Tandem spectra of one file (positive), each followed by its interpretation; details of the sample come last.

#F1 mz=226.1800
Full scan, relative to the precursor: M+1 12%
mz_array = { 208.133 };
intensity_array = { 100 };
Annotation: The ion is C13H24NO2+. Another ion of the same compound would help confirm this. Some main peaks are unassigned, so the spectrum may be mixed. Retention time: 31.6 min. Energy setting: 35.

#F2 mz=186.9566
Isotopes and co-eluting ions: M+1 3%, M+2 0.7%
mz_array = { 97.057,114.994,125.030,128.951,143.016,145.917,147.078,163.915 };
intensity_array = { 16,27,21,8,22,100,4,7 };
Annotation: Reads as inorganic or metal-containing ion. A better scan would help confirm this. Retention time: 57.0 min. Energy setting: 35.

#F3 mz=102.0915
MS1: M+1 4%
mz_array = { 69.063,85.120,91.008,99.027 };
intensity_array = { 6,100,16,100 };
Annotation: The ion is C5H12NO+. A better scan would help confirm this. Some main peaks are unassigned, so the spectrum may be mixed. Retention time: 32.7 min. Energy setting: 35.

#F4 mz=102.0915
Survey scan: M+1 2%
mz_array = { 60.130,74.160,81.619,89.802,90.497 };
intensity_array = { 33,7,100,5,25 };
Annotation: Ion formula probably C5H12NO+. A better scan would help confirm this. Some main peaks are unassigned, so the spectrum may be mixed. Retention time: 33.9 min. Energy setting: 35.

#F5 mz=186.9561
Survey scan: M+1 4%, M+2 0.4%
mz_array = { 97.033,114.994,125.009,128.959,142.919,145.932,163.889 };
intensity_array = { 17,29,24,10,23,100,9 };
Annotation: Reads as inorganic or metal-containing ion. A better scan would help confirm this. Retention time: 31.6 min. Energy setting: 35.

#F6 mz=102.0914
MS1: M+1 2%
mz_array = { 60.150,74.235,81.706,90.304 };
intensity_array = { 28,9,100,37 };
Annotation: Ion formula probably C5H12NO+. Some main peaks are unassigned, so the spectrum may be mixed. Retention time: 33.4 min. Energy setting: 35.

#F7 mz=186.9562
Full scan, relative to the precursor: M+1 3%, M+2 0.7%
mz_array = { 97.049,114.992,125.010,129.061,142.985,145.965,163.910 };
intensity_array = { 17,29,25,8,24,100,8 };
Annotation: Reads as inorganic or metal-containing ion. A better scan would help confirm this. Retention time: 33.5 min. Energy setting: 35.

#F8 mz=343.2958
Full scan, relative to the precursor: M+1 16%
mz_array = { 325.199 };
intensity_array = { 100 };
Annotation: Ion formula probably C19H39N2O3+. A better scan would help confirm this. Some main peaks are unassigned, so the spectrum may be mixed. Retention time: 33.0 min. Energy setting: 35.

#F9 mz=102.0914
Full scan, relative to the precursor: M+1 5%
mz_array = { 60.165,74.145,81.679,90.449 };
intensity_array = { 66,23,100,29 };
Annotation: Ion formula probably C5H12NO+. A better scan would help confirm this. Some main peaks are unassigned, so the spectrum may be mixed. Retention time: 36.0 min. Energy setting: 35.

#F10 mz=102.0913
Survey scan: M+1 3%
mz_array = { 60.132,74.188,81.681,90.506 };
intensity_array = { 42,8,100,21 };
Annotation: Ion formula probably C5H12NO+. A better scan would help confirm this. Some main peaks are unassigned, so the spectrum may be mixed. Retention time: 35.3 min. Energy setting: 35.

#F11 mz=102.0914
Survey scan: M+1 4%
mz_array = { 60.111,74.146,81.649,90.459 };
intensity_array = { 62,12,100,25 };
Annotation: Ion formula probably C5H12NO+. A better scan would help confirm this. Some main peaks are unassigned, so the spectrum may be mixed. Retention time: 34.0 min. Energy setting: 35.

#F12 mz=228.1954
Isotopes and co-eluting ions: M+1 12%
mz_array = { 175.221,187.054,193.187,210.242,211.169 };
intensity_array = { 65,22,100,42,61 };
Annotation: Ion formula probably C13H26NO2+. A better scan would help confirm this. Some main peaks are unassigned, so the spectrum may be mixed. Retention time: 35.5 min. Energy setting: 35.

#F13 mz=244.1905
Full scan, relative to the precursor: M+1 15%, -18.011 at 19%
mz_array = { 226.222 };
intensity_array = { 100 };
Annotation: The ion is C13H26NO3+. A better scan would help confirm this. Some main peaks are unassigned, so the spectrum may be mixed. Retention time: 31.6 min. Energy setting: 35.

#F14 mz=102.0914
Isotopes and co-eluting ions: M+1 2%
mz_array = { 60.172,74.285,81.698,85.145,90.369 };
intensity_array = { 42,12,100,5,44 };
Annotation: Ion formula probably C5H12NO+. A better scan would help confirm this. Some main peaks are unassigned, so the spectrum may be mixed. Retention time: 33.2 min. Energy setting: 35.

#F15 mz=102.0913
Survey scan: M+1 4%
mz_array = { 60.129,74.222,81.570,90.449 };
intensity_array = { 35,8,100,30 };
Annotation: Ion formula probably C5H12NO+. A better scan would help confirm this. Some main peaks are unassigned, so the spectrum may be mixed. Retention time: 35.2 min. Energy setting: 35.

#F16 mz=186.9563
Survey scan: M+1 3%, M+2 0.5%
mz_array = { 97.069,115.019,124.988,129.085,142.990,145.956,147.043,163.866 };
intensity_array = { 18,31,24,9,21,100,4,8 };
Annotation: Reads as inorganic or metal-containing ion. A better scan would help confirm this. Retention time: 27.9 min. Energy setting: 35.

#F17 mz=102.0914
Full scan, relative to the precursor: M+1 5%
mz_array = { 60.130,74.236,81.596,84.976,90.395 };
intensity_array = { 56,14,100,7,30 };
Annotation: Ion formula probably C5H12NO+. A better scan would help confirm this. Some main peaks are unassigned, so the spectrum may be mixed. Retention time: 33.5 min. Energy setting: 35.

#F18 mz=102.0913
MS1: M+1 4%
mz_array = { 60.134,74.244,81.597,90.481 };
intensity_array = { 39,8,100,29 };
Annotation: Ion formula probably C5H12NO+. A better scan would help confirm this. Some main peaks are unassigned, so the spectrum may be mixed. Retention time: 32.4 min. Energy setting: 35.

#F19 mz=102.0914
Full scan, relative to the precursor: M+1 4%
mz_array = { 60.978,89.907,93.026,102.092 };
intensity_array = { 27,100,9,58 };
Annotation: The ion is C5H12NO+. A better scan would help confirm this. Some main peaks are unassigned, so the spectrum may be mixed. Retention time: 36.5 min. Energy setting: 35.

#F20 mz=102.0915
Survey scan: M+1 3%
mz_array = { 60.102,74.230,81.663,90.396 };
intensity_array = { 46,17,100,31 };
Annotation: The ion is C5H12NO+. A better scan would help confirm this. Some main peaks are unassigned, so the spectrum may be mixed. Retention time: 34.8 min. Energy setting: 35.

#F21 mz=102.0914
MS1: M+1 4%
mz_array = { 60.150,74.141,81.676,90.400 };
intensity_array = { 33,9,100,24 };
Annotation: Ion formula probably C5H12NO+. A better scan would help confirm this. Some main peaks are unassigned, so the spectrum may be mixed. Retention time: 35.9 min. Energy setting: 35.

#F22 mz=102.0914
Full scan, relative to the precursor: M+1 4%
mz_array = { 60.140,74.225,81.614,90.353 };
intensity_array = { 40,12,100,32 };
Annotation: Ion formula probably C5H12NO+. A better scan would help confirm this. Some main peaks are unassigned, so the spectrum may be mixed. Retention time: 33.8 min. Energy setting: 35.

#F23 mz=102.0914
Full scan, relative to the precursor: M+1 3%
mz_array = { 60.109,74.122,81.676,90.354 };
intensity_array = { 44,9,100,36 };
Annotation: Ion formula probably C5H12NO+. A better scan would help confirm this. Some main peaks are unassigned, so the spectrum may be mixed. Retention time: 37.5 min. Energy setting: 35.

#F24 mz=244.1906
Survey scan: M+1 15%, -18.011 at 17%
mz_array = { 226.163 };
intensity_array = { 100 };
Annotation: The ion is C13H26NO3+. A better scan would help confirm this. Some main peaks are unassigned, so the spectrum may be mixed. Retention time: 31.5 min. Energy setting: 35.

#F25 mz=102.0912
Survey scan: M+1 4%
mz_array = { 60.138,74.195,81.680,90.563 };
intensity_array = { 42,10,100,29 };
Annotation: The ion is C5H12NO+. A better scan would help confirm this. Some main peaks are unassigned, so the spectrum may be mixed. Retention time: 35.1 min. Energy setting: 35.

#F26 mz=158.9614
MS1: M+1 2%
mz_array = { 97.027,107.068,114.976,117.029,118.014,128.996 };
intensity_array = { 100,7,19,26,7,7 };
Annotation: Reads as inorganic or metal-containing ion. A better scan would help confirm this. Retention time: 26.7 min. Energy setting: 35.

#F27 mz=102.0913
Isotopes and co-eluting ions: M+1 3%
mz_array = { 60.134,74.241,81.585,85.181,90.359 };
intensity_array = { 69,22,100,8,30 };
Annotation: Ion formula probably C5H12NO+. A better scan would help confirm this. Some main peaks are unassigned, so the spectrum may be mixed. Retention time: 33.7 min. Energy setting: 35.

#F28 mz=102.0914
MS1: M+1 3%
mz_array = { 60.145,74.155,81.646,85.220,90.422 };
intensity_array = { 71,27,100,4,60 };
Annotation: Ion formula probably C5H12NO+. A better scan would help confirm this. Some main peaks are unassigned, so the spectrum may be mixed. Retention time: 33.7 min. Energy setting: 35.

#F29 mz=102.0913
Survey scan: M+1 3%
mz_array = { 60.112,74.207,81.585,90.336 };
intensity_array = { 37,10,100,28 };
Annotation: Ion formula probably C5H12NO+. A better scan would help confirm this. Some main peaks are unassigned, so the spectrum may be mixed. Retention time: 35.3 min. Energy setting: 35.

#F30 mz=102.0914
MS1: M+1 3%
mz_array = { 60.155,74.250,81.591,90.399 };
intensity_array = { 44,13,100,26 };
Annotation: Ion formula probably C5H12NO+. A better scan would help confirm this. Some main peaks are unassigned, so the spectrum may be mixed. Retention time: 33.7 min. Energy setting: 35.

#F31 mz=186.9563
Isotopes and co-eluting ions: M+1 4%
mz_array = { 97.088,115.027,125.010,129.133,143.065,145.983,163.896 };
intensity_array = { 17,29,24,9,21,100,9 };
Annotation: Reads as inorganic or metal-containing ion. A better scan would help confirm this. Retention time: 29.7 min. Energy setting: 35.

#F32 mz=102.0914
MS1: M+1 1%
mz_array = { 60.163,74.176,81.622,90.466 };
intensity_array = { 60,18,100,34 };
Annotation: Ion formula probably C5H12NO+. Some main peaks are unassigned, so the spectrum may be mixed. Retention time: 33.6 min. Energy setting: 35.

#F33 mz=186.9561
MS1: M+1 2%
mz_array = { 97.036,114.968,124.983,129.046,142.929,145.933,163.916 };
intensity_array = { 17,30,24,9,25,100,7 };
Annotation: Reads as inorganic or metal-containing ion. Retention time: 34.2 min. Energy setting: 35.

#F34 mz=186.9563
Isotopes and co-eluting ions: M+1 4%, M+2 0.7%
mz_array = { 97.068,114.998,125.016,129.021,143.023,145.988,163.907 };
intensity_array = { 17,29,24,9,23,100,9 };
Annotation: Reads as inorganic or metal-containing ion. A better scan would help confirm this. Retention time: 30.3 min. Energy setting: 35.

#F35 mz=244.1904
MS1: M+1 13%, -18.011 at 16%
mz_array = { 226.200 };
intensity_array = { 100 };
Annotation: The ion is C13H26NO3+. A better scan would help confirm this. Some main peaks are unassigned, so the spectrum may be mixed. Retention time: 31.7 min. Energy setting: 35.

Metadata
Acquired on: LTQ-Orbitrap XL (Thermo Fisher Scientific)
Sample: blank injection
Project: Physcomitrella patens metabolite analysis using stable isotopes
